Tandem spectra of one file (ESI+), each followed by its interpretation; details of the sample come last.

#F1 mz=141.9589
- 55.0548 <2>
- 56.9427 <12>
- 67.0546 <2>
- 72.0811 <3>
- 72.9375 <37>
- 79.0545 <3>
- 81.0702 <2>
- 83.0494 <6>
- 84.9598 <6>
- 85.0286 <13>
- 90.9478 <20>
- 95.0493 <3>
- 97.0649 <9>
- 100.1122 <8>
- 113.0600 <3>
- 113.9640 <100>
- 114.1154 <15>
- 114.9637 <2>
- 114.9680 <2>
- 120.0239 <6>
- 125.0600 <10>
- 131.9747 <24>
Reads as inorganic or metal-containing ion. Confidence 0.80. RT 57 s.

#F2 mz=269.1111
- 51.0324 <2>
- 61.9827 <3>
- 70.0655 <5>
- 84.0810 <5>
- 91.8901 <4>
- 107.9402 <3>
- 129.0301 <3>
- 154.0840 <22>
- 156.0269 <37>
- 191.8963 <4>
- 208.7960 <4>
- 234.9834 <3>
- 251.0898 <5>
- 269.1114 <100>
Tentative composition C10H18N2NaO5+. Confidence 0.51. RT 55 s.
Candidates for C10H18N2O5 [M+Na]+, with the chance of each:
0.14 aspartylleucine, CC(C)CC(NC(=O)C(N)CC(=O)O)C(=O)O
0.05 Leu-Asp, CC(C)CC(N)C(=O)NC(CC(=O)O)C(=O)O
0.81 none of these
Fragment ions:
70.0655: C4H8N+ loss of C6H10NNaO5
84.0810: C5H10N+ loss of C5H8NNaO5
129.0301: C4H5N2O3+ loss of C6H13NaO2
154.0840: C6H13NNaO2+ loss of C4H5NO3
156.0269: C4H7NNaO4+ loss of C6H11NO
269.1114: C10H18N2NaO5+ (precursor)

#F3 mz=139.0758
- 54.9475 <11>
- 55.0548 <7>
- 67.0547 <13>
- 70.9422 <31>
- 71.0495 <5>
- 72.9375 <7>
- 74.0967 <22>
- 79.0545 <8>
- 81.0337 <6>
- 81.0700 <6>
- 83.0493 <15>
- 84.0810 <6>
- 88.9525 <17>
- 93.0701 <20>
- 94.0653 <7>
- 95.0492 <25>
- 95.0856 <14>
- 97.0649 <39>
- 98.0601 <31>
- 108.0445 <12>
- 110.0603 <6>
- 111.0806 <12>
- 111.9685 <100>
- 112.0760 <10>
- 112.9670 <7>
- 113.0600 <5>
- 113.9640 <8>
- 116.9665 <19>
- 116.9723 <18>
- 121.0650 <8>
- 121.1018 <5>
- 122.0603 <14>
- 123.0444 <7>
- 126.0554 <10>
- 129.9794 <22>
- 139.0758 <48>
Ion formula C8H11O2+; adduct and structure open. This scan alone may not settle the call. RT 65 s.

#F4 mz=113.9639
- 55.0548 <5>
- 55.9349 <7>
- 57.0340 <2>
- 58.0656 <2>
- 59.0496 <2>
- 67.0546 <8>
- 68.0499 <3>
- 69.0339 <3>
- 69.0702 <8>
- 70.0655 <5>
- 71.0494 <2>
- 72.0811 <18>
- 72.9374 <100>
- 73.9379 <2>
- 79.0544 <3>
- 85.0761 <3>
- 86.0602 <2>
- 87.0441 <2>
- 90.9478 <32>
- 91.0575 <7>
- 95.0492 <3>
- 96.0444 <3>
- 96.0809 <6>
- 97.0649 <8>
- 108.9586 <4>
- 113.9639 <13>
Reads as iron adduct ion (FeC2H4NO+). Confidence 0.97. RT 64 s.

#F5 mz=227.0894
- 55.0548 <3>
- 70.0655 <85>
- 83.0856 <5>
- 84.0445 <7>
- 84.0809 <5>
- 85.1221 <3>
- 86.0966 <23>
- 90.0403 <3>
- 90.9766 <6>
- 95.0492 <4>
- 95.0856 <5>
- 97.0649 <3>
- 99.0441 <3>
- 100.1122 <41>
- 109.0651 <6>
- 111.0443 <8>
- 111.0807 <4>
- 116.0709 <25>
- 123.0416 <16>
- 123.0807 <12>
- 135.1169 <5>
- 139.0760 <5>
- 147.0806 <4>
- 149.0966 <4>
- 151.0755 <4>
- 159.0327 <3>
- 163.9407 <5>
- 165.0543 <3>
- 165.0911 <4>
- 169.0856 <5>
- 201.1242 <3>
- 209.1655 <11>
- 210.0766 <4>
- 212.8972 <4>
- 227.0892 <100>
Small ions: 116.0709 C5H10NO2+, 95.0856 C7H11+, 84.0809 C5H10N+, 84.0445 C4H6NO+, 83.0856 C6H11+, 70.0655 C4H8N+. Often a marker: 70.0655 (proline immonium); isomers are possible. RT 61 s.

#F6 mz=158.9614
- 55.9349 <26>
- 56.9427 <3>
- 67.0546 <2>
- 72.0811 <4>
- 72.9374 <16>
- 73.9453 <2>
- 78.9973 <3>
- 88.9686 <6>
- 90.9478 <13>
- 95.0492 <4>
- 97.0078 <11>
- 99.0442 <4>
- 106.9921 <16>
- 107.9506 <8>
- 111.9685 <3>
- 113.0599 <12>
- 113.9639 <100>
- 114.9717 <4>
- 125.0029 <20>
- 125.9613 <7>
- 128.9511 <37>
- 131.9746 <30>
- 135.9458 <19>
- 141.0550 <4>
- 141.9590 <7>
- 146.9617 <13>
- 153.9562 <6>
Reads as inorganic or metal-containing ion. Confidence 0.80. RT 62 s.

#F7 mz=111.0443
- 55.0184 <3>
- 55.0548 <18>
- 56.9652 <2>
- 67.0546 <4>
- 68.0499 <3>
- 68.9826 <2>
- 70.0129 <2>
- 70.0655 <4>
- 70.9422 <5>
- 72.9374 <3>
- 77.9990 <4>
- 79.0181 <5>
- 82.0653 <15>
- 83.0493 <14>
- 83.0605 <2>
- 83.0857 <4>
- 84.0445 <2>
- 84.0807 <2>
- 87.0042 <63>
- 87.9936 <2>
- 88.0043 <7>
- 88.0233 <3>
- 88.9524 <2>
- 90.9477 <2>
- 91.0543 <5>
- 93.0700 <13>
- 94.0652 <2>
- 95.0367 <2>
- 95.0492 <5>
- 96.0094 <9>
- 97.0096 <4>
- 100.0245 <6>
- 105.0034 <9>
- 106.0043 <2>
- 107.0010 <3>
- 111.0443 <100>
C6H7O2+; most likely C6H6O2 as [M+H]+. No structure assigned. RT 58 s.

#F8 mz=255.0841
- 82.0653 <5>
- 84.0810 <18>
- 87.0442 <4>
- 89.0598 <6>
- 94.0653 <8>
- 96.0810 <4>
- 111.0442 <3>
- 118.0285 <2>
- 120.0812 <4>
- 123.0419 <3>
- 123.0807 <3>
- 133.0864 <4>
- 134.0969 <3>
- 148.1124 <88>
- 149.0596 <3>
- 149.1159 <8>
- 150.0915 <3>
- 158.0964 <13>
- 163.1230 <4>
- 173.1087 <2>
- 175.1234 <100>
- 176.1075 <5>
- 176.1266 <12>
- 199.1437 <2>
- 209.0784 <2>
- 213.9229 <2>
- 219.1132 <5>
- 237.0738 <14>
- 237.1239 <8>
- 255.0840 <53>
Mass differences fit H2O to 237.0738. Small ions: 94.0653 C6H8N+, 89.0598 C4H9O2+, 84.0810 C5H10N+. Often a marker: 84.0810 (lysine or pipecolate immonium); isomers are possible. RT 66 s.

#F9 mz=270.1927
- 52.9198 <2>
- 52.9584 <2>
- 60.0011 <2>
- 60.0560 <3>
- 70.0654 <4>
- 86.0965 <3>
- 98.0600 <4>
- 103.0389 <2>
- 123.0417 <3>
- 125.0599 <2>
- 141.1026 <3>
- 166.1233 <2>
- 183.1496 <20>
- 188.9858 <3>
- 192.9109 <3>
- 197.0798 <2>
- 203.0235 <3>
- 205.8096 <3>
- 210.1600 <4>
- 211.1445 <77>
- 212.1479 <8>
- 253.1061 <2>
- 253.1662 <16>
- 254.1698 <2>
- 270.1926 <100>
Tentatively cyclo(L-Leu-Arg), CC(C)CC1NC(=O)C(CCCNC(=N)N)NC1=O or a related isomer (C12H23N5O2, [M+H]+). Class: Carboxylic acids and derivatives. Confidence 0.51. RT 67 s.
Candidates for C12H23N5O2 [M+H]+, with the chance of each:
0.36 cyclo(L-Leu-Arg), CC(C)CC1NC(=O)C(CCCNC(=N)N)NC1=O
0.08 CCC(C)C1NC(=O)C(CCCNC(=N)N)NC1=O (in silico)
0.56 none of these
Fragment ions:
70.0654: C4H8N+
86.0965: C5H12N+ loss of C7H12N4O2
98.0600: C5H8NO+ loss of C7H16N4O
183.1496: C10H19N2O+ loss of C2H5N3O
210.1600: C11H20N3O+ loss of CH4N2O
211.1445: C11H19N2O2+ loss of CH5N3
253.1662: C12H21N4O2+ loss of NH3
270.1926: C12H24N5O2+ (precursor)

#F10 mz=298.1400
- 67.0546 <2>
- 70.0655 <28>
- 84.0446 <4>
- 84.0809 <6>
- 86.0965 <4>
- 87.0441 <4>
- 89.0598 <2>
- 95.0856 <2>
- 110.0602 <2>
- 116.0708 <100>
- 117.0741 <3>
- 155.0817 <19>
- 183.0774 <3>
C13H20N3O5+; most likely C13H19N3O5 as [M+H]+. No structure assigned. Confidence 0.85. RT 68 s.
Candidates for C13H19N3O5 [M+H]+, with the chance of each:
0.22 CC(NC(=O)C1CCC(=O)N1)C(=O)N1CCCC1C(=O)O (in silico)
0.78 none of these
Fragment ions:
70.0655: C4H8N+
84.0446: C4H6NO+
84.0809: C5H10N+
116.0708: C5H10NO2+ loss of C8H10N2O3
155.0817: C7H11N2O2+ loss of C6H9NO3

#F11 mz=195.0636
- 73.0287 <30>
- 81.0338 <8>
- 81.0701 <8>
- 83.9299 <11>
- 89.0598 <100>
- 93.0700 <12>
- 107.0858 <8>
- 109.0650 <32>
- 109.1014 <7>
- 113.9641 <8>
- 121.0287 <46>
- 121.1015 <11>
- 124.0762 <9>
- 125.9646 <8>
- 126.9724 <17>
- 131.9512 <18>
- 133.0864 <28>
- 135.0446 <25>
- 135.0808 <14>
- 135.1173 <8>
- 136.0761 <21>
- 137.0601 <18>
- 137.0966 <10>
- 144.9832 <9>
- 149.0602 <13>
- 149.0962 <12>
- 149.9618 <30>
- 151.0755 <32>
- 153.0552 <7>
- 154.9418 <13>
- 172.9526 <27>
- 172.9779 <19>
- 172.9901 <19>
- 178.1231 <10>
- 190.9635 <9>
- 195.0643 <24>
Tentative composition C8H12NaO4+. Another ion of the same compound would help confirm this. RT 60 s.

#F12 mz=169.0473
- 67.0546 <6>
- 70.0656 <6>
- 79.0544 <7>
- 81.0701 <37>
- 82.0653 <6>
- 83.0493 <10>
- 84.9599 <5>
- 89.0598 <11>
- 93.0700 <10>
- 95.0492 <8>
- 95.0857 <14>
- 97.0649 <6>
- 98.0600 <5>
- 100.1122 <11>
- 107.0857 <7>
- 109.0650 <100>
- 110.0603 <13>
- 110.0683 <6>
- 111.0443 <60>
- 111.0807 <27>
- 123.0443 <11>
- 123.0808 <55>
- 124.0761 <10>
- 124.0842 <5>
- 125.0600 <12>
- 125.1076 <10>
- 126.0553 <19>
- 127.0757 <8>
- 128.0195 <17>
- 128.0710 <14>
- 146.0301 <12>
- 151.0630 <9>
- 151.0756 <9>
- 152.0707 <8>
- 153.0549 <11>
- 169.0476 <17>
Tentative composition C6H10NaO4+. This spectrum alone may not be enough to confirm it. RT 66 s.

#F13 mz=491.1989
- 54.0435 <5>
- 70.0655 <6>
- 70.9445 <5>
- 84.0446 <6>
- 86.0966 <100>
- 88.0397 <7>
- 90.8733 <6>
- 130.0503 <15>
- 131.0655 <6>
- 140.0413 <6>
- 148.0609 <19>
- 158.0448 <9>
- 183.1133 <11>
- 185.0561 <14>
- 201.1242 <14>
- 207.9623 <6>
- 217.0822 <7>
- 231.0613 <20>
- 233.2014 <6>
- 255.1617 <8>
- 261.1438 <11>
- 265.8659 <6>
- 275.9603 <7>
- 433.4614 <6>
C19H31N4O11+; most likely C19H30N4O11 as [M+H]+. No structure assigned. This scan alone may not settle the call. Confidence 0.79. RT 63 s.
Fragment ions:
70.0655: C4H8N+
84.0446: C4H6NO+
86.0966: C5H12N+
88.0397: C3H6NO2+
130.0503: C5H8NO3+
148.0609: C5H10NO4+
158.0448: C6H8NO4+
183.1133: C9H15N2O2+
185.0561: C7H9N2O4+
201.1242: C9H17N2O3+
217.0822: C8H13N2O5+
231.0613: C8H11N2O6+
233.2014: C15H25N2+
255.1617: C15H19N4+
261.1438: C11H21N2O5+

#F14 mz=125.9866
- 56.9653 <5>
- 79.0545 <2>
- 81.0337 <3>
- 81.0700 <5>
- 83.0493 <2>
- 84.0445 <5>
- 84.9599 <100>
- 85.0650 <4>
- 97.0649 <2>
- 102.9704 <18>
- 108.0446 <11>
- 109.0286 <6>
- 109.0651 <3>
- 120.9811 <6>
Reads as calcium adduct ion (CaC3H4NO2+). Confidence 0.65. RT 64 s.

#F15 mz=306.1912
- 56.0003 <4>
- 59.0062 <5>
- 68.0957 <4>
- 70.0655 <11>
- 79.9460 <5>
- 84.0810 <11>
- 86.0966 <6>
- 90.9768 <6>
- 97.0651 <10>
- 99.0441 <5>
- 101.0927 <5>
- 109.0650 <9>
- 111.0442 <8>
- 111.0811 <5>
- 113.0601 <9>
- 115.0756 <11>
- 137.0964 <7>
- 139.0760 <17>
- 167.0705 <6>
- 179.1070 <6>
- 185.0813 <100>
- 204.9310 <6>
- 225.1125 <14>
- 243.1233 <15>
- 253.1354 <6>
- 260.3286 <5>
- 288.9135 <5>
Tentative composition C14H28NO6+. This scan alone may not settle the call. Much of the strong signal is not assigned to this ion. RT 56 s.

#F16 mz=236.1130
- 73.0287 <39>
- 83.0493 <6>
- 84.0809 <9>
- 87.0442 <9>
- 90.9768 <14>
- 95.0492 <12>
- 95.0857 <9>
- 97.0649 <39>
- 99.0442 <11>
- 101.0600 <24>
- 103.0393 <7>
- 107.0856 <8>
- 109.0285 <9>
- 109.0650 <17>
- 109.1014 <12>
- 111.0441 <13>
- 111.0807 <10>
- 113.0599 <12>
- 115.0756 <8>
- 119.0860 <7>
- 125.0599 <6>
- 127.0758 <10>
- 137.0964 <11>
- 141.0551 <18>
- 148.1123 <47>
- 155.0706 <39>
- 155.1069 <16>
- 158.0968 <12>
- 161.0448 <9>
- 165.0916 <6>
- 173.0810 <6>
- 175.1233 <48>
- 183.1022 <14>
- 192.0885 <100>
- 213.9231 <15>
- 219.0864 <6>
Ion formula C9H18NO6+; adduct and structure open. This scan alone may not settle the call. RT 64 s.

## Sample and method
Organism or sample type: Mus musculus
Mass spectrometer: Q Exactive
Preparation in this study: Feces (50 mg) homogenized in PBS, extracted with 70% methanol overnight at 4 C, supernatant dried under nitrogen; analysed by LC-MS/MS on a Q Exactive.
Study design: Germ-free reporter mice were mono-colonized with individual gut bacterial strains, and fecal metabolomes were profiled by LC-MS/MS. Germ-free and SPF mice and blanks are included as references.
Sample: treatment: mono-colonized with Prevotella copri; material: feces
Dataset: Mono-Colonized GF Reporter Mice
Keywords: Germ-free, Mouse
